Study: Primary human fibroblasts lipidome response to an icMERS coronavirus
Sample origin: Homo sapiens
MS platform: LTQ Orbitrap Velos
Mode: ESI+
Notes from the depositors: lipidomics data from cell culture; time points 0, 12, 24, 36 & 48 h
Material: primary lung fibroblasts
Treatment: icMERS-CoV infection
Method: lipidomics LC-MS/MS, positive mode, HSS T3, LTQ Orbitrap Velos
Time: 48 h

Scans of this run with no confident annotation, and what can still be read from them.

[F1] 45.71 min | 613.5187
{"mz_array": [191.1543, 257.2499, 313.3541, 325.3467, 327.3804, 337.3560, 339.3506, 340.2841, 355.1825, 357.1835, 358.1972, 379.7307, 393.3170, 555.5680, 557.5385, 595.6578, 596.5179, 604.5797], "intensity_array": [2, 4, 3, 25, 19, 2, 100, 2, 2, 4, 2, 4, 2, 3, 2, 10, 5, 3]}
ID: Ion formula probably C40H69O4+. Some main peaks are unassigned, so the spectrum may be mixed.

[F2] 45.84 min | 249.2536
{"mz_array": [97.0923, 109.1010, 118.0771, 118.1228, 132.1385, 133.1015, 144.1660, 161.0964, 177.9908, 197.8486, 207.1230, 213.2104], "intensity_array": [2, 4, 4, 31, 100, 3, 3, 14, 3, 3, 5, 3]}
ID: Small ions: 132.1385 C7H18NO+, 118.1228 C6H16NO+. No confident formula. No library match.

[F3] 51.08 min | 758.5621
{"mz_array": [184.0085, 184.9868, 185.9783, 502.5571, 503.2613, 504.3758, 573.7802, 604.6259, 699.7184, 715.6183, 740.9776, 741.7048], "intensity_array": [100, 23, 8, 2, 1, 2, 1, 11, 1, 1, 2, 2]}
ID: Candidate ion formulas, none certain: C42H82NO6P2+ 0.31. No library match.

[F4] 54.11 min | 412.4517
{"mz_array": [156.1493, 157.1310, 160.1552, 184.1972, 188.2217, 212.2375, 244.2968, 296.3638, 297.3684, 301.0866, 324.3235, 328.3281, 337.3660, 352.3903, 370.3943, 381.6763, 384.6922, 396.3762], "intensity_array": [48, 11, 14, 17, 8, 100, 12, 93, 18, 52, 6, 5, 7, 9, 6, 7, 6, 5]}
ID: Ion formula probably C27H58NO+. Some main peaks are unassigned, so the spectrum may be mixed.

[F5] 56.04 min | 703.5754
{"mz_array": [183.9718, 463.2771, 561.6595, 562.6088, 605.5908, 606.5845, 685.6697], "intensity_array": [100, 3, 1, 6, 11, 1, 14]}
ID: Ion formula probably C39H80N2O6P+. This scan alone may not settle the call. Some main peaks are unassigned, so the spectrum may be mixed.

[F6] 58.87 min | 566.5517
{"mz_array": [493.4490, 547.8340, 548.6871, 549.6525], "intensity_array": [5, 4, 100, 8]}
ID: Ion formula probably C36H72NO3+. Some main peaks are unassigned, so the spectrum may be mixed.

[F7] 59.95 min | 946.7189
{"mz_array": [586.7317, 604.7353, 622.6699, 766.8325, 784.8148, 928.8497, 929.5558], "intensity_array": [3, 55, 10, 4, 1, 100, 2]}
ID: Composition C52H100NO13+; not identified further. This scan alone may not settle the call. Some main peaks are unassigned, so the spectrum may be mixed.

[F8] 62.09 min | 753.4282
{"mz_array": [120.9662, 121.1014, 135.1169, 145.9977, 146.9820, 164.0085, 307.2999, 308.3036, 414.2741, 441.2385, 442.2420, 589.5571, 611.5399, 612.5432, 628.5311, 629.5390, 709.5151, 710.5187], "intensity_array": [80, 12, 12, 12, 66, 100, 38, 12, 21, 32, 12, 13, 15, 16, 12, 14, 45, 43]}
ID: Small ions: 135.1169 C10H15+, 121.1014 C9H13+. No confident formula. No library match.

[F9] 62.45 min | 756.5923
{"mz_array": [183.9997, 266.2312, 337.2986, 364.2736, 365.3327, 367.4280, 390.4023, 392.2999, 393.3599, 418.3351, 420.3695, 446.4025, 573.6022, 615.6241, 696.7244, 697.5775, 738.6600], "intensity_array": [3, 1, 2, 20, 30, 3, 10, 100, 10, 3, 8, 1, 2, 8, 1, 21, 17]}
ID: Composition C43H83NO7P+; not identified further. This scan alone may not settle the call.

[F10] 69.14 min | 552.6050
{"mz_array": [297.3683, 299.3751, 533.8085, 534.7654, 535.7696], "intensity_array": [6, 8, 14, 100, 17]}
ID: Likely inorganic or metal-containing ion.

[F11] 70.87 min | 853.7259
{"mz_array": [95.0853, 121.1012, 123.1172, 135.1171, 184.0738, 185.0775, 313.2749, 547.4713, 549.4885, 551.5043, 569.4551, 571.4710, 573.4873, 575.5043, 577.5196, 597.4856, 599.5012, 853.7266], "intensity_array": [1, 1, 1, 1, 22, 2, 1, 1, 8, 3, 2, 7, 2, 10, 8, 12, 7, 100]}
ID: Small ions: 123.1172 C9H15+, 121.1012 C9H13+, 95.0853 C7H11+. No confident formula. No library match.

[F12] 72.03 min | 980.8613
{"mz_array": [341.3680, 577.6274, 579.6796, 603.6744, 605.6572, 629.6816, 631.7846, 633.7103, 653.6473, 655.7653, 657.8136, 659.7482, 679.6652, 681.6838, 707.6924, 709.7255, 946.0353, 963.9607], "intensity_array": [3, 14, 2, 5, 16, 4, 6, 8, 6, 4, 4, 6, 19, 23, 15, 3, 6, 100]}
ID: Ion formula probably C63H114NO6+. This scan alone may not settle the call. Some main peaks are unassigned, so the spectrum may be mixed.

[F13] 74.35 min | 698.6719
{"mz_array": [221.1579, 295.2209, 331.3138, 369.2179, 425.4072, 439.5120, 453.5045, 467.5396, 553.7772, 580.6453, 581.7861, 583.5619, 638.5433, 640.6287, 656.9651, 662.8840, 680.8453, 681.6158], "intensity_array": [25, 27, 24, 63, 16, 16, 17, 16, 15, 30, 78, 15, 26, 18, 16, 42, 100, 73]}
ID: Likely inorganic or metal-containing ion.

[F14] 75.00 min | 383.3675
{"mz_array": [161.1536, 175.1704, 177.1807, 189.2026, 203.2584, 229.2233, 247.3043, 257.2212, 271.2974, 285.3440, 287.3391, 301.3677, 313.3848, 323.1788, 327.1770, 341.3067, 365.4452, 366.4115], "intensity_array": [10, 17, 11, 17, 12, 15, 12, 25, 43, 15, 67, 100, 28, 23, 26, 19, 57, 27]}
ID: Composition C28H47+; not identified further. This scan alone may not settle the call. Some main peaks are unassigned, so the spectrum may be mixed.

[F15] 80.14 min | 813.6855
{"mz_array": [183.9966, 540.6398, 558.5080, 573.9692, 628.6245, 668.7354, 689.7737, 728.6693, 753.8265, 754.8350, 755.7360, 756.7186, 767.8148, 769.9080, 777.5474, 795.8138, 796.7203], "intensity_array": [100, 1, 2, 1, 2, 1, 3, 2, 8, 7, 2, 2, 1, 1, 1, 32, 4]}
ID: Ion formula probably C47H94N2O6P+. Some main peaks are unassigned, so the spectrum may be mixed.

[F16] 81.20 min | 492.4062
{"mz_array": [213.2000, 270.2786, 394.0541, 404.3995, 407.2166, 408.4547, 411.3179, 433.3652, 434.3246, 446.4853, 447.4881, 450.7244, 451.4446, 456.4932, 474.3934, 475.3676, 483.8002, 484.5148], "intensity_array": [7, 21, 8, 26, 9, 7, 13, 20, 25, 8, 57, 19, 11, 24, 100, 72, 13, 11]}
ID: Ion formula probably C30H54NO4+.

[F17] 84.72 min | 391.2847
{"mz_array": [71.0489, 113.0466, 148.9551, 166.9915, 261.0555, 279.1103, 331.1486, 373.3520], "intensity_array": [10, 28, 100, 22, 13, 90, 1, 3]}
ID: Ion formula probably C24H39O4+. Some main peaks are unassigned, so the spectrum may be mixed.

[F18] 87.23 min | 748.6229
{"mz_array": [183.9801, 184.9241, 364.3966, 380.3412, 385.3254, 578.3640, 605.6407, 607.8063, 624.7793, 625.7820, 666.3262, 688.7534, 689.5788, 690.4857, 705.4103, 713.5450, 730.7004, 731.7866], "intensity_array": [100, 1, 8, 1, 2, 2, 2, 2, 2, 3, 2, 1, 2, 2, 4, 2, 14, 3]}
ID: Ion formula probably C42H87NO7P+.

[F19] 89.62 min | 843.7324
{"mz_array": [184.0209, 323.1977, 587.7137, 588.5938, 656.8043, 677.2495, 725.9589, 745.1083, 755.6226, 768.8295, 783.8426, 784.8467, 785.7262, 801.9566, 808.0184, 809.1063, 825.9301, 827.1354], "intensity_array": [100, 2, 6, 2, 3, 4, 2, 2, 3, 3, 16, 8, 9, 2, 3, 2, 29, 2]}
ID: Ion formula probably C49H100N2O6P+. Some main peaks are unassigned, so the spectrum may be mixed.
